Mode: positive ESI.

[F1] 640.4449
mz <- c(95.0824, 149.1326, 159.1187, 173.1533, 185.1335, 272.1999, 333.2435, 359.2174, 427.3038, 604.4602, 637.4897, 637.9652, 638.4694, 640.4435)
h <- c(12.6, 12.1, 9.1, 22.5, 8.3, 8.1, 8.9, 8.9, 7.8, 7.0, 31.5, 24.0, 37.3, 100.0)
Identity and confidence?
Small ions: 149.1326 C11H17+. Retention 10.6 min.

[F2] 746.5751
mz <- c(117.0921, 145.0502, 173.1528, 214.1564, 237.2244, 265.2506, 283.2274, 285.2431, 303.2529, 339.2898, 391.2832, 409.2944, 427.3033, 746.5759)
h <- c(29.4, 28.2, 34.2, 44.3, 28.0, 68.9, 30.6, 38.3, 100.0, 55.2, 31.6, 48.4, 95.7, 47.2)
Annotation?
Ranked ion formulas (unconfirmed): C41H81NO8P+ (score 0.15, explains 87%). Retention 11.9 min.

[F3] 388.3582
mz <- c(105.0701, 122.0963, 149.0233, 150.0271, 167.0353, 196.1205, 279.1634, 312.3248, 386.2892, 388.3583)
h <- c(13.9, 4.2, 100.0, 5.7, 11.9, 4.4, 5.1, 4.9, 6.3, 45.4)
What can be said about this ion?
Ion formula C26H46NO+; adduct and structure open. A better scan would help confirm this. Some main peaks are unassigned, so the spectrum may be mixed. Retention 10.3 min.

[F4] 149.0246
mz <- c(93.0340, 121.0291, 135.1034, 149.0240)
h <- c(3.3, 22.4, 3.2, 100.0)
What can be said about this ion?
Precursor loses CO to 121.0291. Tentative composition C8H5O3+. A better scan would help confirm this. Confidence 0.52. Retention 10.0 min.

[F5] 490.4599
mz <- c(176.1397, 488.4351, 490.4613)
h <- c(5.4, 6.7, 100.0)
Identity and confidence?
Ion formula C30H61NNaO2+; adduct and structure open. Another ion of the same compound would help confirm this. Retention 12.1 min.

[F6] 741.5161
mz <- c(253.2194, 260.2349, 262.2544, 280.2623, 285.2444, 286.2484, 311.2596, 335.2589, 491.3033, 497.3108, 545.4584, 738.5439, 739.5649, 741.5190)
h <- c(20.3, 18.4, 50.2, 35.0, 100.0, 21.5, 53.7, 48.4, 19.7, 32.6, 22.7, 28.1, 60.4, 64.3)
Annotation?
No confident match or formula. Retention 10.9 min.

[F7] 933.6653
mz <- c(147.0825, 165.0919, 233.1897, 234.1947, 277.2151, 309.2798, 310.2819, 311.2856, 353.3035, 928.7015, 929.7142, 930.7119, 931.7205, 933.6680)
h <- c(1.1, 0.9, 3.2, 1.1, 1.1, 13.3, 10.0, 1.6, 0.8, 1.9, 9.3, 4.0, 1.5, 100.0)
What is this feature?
Small ions: 165.0919 C10H13O2+. Retention 12.1 min.

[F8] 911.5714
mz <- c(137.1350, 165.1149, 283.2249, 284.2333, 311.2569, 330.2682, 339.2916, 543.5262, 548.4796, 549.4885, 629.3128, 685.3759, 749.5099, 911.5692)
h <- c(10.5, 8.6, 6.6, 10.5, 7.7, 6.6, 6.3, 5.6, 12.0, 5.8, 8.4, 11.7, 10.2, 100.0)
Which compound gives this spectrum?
Tentative composition C49H84O13P+. A better scan would help confirm this. Confidence 0.71. Retention 10.5 min.

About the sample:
Organism or sample type: Cyanobacteria
Acquired on: maXis
Study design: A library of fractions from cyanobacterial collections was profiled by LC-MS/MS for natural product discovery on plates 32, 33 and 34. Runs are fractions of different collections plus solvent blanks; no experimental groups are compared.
Data set: Cyanobacteria Plate 32 33 34
